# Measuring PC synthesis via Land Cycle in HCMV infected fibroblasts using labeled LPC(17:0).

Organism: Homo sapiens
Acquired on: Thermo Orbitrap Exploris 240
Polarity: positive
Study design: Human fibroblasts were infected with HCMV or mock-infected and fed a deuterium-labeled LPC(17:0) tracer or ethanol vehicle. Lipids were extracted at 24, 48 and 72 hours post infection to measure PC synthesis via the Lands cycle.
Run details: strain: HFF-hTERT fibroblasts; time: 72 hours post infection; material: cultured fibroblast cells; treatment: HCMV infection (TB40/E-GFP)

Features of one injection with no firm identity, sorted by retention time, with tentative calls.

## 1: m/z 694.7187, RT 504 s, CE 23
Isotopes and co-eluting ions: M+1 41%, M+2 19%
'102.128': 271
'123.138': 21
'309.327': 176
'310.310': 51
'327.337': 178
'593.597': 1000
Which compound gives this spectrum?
Ranked ion formulas (unconfirmed): C44H92N3O2+ (score 0.89, explains 87%). Assuming C44H92N3O2+: fragment formulas: 593.597 C38H77N2O2+, 327.337 C20H43N2O+, 310.310 C20H40NO+, 309.327 C20H41N2+, 102.128 C6H16N+.

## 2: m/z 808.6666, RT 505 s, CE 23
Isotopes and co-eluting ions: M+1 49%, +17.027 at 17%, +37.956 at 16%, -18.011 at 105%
'102.128': 23
'171.101': 24
'184.073': 99
'189.113': 24
'192.138': 41 C12H18NO+
'227.128': 490 C12H19O4+
'489.357': 44
'491.372': 150 C30H51O5+
'507.368': 140 C30H51O6+
'508.371': 31
'509.383': 1000 C30H53O6+
'510.384': 58
'511.397': 83
'603.534': 374 C39H71O4+
'625.516': 40
'749.503': 87
'750.576': 53
'773.627': 466 C48H85O7+ (loss of H2O + NH3)
'808.660': 287 precursor
Identity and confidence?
Tentative composition C48H90NO8+.

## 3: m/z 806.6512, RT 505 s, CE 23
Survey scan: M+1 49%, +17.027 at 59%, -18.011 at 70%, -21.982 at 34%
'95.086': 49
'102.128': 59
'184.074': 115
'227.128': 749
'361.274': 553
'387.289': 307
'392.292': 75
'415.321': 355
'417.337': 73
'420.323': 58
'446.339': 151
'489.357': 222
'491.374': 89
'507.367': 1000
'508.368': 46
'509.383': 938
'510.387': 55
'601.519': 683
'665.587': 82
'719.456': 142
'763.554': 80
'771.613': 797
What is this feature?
Mass differences fit H2O + NH3 to 771.613.

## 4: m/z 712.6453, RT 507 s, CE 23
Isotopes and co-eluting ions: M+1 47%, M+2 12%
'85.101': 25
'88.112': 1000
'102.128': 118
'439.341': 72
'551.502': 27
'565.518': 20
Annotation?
Tentative composition C43H86NO6+. Class: Glycerolipids. Estimated probability 0.85.

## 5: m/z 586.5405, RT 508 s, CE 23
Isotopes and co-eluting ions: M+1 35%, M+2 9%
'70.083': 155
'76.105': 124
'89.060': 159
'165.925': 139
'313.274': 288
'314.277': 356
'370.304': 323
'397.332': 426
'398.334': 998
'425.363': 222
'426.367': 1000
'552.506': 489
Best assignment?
Tentative composition C35H72NO5+. Some main peaks are unassigned, so the spectrum may be mixed.

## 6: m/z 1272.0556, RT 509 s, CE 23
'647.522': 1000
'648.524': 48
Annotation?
The ion is C76H144NaO12+. Another ion of the same compound would help confirm this. Some main peaks are unassigned, so the spectrum may be mixed.

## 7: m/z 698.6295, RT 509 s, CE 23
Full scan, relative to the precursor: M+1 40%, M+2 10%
'74.060': 163 C3H8NO+
'74.096': 696 C4H12N+
'85.101': 43 C6H13+
'88.112': 47 C5H14N+
'102.128': 1000 C6H16N+
'221.084': 159
'225.043': 67
'239.094': 224
'295.103': 235
'296.105': 49
'299.061': 104
'369.122': 212
'370.122': 41
'398.835': 37
'425.325': 79
'461.332': 36
'462.330': 79
'551.500': 90
'643.588': 51 C39H79O6+ (loss of C3H5N)
'657.602': 47 C40H81O6+ (loss of C2H3N)
'680.656': 203
'693.815': 40
Best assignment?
Tentative composition C42H84NO6+. This scan alone may not settle the call. Estimated probability 0.79.

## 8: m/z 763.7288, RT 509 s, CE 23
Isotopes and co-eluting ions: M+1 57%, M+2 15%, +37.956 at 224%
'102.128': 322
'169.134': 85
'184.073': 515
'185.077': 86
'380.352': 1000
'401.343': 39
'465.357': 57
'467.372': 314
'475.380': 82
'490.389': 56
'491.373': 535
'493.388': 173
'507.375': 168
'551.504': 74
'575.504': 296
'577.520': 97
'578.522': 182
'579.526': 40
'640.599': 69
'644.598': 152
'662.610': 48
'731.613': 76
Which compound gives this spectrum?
No confident match or formula.

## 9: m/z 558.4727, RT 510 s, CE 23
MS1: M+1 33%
'89.059': 62
'133.086': 84
'200.116': 52
'214.816': 47
'234.838': 49
'366.432': 51
'369.300': 546 C22H41O4+ (loss of C10H23NO2)
'397.331': 1000 C24H45O4+ (loss of C8H19NO2)
'461.914': 47
Identity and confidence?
Tentative composition C32H64NO6+.

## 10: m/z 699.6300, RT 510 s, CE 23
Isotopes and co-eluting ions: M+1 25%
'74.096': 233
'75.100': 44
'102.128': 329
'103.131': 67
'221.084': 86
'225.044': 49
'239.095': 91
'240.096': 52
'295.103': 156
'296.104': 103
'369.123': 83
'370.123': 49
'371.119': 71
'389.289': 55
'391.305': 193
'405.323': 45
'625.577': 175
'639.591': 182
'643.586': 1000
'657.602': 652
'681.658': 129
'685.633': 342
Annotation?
Tentative composition C42H84NO6+. What was isolated is the M+1 isotope of that ion. Estimated probability 0.68.

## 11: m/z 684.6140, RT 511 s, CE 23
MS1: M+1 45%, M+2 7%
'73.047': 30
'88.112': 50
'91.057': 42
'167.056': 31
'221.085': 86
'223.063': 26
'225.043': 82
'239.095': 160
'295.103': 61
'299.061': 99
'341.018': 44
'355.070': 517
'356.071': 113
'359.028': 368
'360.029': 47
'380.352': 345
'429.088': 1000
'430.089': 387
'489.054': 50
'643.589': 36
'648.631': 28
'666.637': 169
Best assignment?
Reads as siloxane background ion. Estimated probability 0.95.

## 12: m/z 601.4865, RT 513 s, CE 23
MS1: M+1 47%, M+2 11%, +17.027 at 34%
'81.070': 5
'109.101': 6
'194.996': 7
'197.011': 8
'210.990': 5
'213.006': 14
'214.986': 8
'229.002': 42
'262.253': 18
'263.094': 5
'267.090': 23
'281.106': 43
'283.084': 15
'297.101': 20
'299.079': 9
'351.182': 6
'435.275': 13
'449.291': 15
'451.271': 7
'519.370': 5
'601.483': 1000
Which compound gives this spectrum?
No annotation.

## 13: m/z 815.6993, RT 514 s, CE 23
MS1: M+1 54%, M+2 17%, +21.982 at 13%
'184.073': 1000 C5H15NO4P+
'185.077': 62
'631.564': 21
Which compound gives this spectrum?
Probably SM 42:1;O2, C47H95N2O6P, as [M+H]+. Estimated probability 0.84.

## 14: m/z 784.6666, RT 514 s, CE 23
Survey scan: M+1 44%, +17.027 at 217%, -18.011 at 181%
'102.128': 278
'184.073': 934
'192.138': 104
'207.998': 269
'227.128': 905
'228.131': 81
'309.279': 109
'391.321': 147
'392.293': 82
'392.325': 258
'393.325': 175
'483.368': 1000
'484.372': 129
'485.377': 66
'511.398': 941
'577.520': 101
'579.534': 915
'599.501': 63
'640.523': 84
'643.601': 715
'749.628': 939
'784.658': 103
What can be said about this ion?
Mass differences fit H2O + NH3 to 749.628.

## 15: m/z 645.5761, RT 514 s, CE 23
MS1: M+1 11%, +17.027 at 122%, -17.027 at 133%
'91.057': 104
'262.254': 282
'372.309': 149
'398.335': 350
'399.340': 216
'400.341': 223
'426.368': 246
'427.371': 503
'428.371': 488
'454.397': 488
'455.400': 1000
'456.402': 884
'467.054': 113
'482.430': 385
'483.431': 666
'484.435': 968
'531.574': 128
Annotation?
Tentative composition C37H77N2O6+. Another ion of the same compound would help confirm this.

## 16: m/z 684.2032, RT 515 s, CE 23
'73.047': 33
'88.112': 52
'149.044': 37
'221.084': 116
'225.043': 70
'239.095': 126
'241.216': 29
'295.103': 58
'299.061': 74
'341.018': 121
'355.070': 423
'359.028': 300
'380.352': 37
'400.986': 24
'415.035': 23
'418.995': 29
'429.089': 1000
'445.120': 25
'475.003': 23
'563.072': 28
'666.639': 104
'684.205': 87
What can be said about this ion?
Reads as siloxane background ion. Estimated probability 0.95. The spectrum may be mixed.

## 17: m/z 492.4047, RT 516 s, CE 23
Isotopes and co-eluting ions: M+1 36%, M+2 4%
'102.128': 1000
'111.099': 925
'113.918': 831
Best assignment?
Tentative composition C30H54NO4+.

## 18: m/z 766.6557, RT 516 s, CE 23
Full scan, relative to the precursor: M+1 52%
'102.128': 30
'109.101': 27
'265.253': 20
'465.356': 24
'467.373': 808 C28H51O5+
'468.377': 50
'492.377': 24
'493.388': 1000 C30H53O5+
'494.390': 30
'577.518': 660 C37H69O4+ (loss of C9H19NO3)
'647.523': 21
'766.657': 65 precursor
What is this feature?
Tentative composition C46H88NO7+.

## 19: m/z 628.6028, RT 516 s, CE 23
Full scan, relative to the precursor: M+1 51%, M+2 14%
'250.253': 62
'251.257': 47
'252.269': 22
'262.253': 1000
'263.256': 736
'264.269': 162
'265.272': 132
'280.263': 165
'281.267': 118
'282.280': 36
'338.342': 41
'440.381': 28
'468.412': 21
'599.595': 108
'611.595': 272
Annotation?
A weak lead: Cer 42:3;O2, C42H79NO3, [M+H-H2O]+.

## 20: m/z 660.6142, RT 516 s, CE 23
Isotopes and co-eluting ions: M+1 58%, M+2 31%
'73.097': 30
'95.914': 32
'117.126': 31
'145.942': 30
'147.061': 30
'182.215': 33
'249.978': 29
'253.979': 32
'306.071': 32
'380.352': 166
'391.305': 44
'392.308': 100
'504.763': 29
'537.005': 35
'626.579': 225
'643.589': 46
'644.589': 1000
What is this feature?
Reads as inorganic or metal-containing ion. This scan alone may not settle the call. Estimated probability 0.78.

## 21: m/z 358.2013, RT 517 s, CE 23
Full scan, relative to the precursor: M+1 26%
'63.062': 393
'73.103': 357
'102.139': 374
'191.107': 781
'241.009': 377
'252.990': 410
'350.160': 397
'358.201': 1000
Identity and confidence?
Tentative composition C21H28NO4+.

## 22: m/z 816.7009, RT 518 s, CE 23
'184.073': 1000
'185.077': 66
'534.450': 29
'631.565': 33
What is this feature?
Probably SM 42:1;O2, C47H95N2O6P, as [M+H]+. What was isolated is the M+1 isotope of that ion. Estimated probability 0.79. The spectrum may be mixed.
